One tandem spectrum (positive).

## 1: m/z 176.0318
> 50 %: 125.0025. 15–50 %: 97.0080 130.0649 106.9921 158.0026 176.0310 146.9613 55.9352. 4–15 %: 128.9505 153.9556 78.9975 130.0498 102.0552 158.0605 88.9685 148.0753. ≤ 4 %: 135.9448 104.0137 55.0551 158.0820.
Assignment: Tentative composition C7H7NNaO3+. Another ion of the same compound would help confirm this. Much of the strong signal is not assigned to this ion. Eluted at 3.7 min.

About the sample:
Species: Homo sapiens
Study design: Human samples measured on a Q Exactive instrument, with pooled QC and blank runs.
Method: Q Exactive
Project: data grenoble-08-06-2020-blabla
